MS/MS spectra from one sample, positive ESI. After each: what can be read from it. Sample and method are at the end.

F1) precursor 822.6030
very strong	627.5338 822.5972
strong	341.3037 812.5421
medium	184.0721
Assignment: Likely formula C47H84NO8P ([M+H]+, ion C47H85NO8P+). A better scan would help confirm this. It comes off at 6.0 min.
Peak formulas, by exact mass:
  184.0721 = C5H15NO4P+
  341.3037 = C21H41O3+
  627.5338 = C41H71O4+
  822.5972 = C47H85NO8P+ (precursor)

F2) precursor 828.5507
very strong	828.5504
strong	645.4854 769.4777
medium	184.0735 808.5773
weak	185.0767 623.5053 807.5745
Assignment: Likely formula C46H80NO8P ([M+Na]+, ion C46H80NNaO8P+). Likely class: Glycerophospholipids. It comes off at 6.1 min.
Peak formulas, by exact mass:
  769.4777 = C43H71NaO8P+ loss of C3H9N
  828.5504 = C46H80NNaO8P+ (precursor)

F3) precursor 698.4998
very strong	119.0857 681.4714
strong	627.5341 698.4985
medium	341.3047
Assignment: Best ion formula, uncertain: C42H68NO7+. It comes off at 6.1 min.
Possible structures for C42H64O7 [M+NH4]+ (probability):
  0.14 CCCCCCCCCCCCCCCCCC(=O)OCC(O)C1OC(c2ccc(C)c(C)c2)OC2COC(c3ccc(C)c(C)c3)OC21
  0.86 other
Peak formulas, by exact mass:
  119.0857 = C9H11+
  341.3047 = C21H41O3+
  681.4714 = C42H65O7+ loss of NH3
  698.4985 = C42H68NO7+ (precursor)

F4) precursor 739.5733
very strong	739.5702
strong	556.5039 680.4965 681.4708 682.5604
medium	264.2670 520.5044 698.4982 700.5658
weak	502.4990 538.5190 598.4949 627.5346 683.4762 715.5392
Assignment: Likely the lipid SM 35:1;O2 (C40H81N2O6P, [M+Na]+). It comes off at 6.1 min.
Peak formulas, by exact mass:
  502.4990 = C34H64NO+
  520.5044 = C32H67NNaO2+
  538.5190 = C34H68NO3+
  556.5039 = C35H67NNaO2+
  680.4965 = C37H72NNaO6P+ loss of C3H9N
  700.5658 = C40H79NO6P+ loss of H2NNa
  739.5702 = C40H81N2NaO6P+ (precursor)

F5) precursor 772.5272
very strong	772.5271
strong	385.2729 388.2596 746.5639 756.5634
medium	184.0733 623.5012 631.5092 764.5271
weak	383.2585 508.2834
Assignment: The ion is C45H75NO7P+. Likely class: Glycerophospholipids. It comes off at 6.2 min.
Peak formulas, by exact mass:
  184.0733 = C5H15NO4P+
  383.2585 = C25H35O3+
  388.2596 = C20H39NO4P+
  508.2834 = C27H43NO6P+
  631.5092 = C43H67O3+
  772.5271 = C45H75NO7P+ (precursor)

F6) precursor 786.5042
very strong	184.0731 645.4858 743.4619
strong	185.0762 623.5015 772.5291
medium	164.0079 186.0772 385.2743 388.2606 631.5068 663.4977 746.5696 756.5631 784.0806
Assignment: Best ion formula, uncertain: C43H74NNaO8P+. Likely class: Glycerophospholipids. It comes off at 6.2 min.
Peak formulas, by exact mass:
  164.0079 = C2H8NNaO4P+
  385.2743 = C25H37O3+
  743.4619 = C41H69NaO8P+ loss of C2H5N

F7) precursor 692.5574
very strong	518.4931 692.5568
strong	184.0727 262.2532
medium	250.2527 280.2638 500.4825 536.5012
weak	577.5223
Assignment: Likely inorganic or metal-containing ion. A better scan would help confirm this. It comes off at 6.3 min.

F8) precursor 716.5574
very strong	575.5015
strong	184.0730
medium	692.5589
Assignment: Likely formula C40H78NO7P ([M+H]+, ion C40H79NO7P+). Likely class: Glycerophospholipids. It comes off at 6.3 min.
Peak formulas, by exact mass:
  184.0730 = C5H15NO4P+
  575.5015 = C37H67O4+

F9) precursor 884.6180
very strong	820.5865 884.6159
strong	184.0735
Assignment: Best ion formula, uncertain: C52H87NO8P+. It comes off at 6.4 min.
Peak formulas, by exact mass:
  184.0735 = C5H15NO4P+
  820.5865 = C47H83NO8P+ loss of C5H4
  884.6159 = C52H87NO8P+ (precursor)

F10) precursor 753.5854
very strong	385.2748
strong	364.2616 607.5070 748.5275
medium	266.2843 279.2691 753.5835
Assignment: Tentatively the lipid SM 36:1;O2 (C41H83N2O6P, [M+Na]+). It comes off at 6.5 min.
Peak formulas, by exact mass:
  266.2843 = C18H36N+
  279.2691 = C19H35O+
  753.5835 = C41H83N2NaO6P+ (precursor)

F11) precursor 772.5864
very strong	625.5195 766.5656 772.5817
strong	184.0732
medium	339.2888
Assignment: Best ion formula, uncertain: C43H83NO8P+. Likely class: Glycerophospholipids. It comes off at 6.5 min.
Peak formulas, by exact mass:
  184.0732 = C5H15NO4P+
  339.2888 = C21H39O3+
  625.5195 = C41H69O4+
  772.5817 = C43H83NO8P+ (precursor)

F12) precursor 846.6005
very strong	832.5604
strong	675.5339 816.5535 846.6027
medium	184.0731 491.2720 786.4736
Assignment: Best ion formula, uncertain: C49H85NO8P+. It comes off at 6.5 min.

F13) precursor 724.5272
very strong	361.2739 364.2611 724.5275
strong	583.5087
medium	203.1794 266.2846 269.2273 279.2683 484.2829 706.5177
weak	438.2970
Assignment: Tentatively the lipid PE O-36:5 (C41H74NO7P, [M+H]+). It comes off at 6.6 min.
Peak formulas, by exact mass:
  203.1794 = C15H23+
  266.2846 = C18H36N+
  269.2273 = C20H29+
  279.2683 = C19H35O+
  361.2739 = C23H37O3+
  438.2970 = C21H45NO6P+
  484.2829 = C25H43NO6P+
  583.5087 = C39H67O3+
  706.5177 = C41H73NO6P+ loss of H2O
  724.5275 = C41H75NO7P+ (precursor)

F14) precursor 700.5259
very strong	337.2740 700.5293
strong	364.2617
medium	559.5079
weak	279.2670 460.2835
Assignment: Tentatively the lipid PE O-34:3 (C39H74NO7P, [M+H]+). It comes off at 6.7 min.
Peak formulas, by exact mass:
  279.2670 = C19H35O+
  337.2740 = C21H37O3+
  460.2835 = C23H43NO6P+
  559.5079 = C37H67O3+
  700.5293 = C39H75NO7P+ (precursor)

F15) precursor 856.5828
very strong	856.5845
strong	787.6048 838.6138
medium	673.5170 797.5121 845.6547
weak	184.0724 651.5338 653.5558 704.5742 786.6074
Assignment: The ion is C48H84NNaO8P+. It comes off at 6.7 min.

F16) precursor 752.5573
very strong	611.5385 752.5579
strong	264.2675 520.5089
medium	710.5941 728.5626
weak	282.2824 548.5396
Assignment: Likely the lipid LPE 38:5 (C43H78NO7P, [M+H]+). It comes off at 6.8 min.
Peak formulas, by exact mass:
  264.2675 = C18H34N+
  520.5089 = C34H66NO2+
  548.5396 = C36H70NO2+
  611.5385 = C41H71O3+
  752.5579 = C43H79NO7P+ (precursor)

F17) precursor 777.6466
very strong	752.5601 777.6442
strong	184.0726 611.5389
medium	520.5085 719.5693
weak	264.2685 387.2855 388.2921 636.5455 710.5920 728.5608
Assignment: Best ion formula, uncertain: C43H90N2O7P+. A better scan would help confirm this. It comes off at 6.8 min.
Peak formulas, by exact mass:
  184.0726 = C5H15NO4P+
  264.2685 = C18H34N+
  520.5085 = C34H66NO2+
  611.5389 = C41H71O3+
  719.5693 = C39H80N2O7P+ loss of C4H10
  777.6442 = C43H90N2O7P+ (precursor)

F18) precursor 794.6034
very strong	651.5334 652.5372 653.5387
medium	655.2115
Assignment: Best ion formula, uncertain: C46H85NO7P+. A better scan would help confirm this. It comes off at 6.8 min.

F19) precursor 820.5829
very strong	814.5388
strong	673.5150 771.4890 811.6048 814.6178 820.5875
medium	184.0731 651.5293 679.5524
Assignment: Best ion formula, uncertain: C47H83NO8P+. A better scan would help confirm this. Some main peaks are unassigned, so the spectrum may be mixed. It comes off at 6.8 min.

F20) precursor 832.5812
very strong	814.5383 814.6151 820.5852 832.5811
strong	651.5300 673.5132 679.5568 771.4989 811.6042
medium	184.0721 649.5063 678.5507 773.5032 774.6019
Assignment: Best ion formula, uncertain: C46H84NNaO8P+. It comes off at 6.8 min.

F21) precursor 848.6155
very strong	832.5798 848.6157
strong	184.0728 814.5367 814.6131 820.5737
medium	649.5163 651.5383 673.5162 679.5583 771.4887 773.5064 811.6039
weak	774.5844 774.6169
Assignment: Best ion formula, uncertain: C49H87NO8P+. It comes off at 6.8 min.

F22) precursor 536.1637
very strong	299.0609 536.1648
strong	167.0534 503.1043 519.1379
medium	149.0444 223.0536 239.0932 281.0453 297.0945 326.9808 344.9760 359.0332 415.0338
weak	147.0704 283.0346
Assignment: Likely siloxane background ion. It comes off at 6.9 min.

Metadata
Organism or sample type: Mus musculus
Sex: female
Method: QTOF positive mode
Time: 1 year old
Material: retinal tissue
Title: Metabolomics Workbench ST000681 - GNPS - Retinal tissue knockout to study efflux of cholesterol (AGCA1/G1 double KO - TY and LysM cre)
Keywords: Metabolomics Workbench, ST000681, MS analysis
Accession: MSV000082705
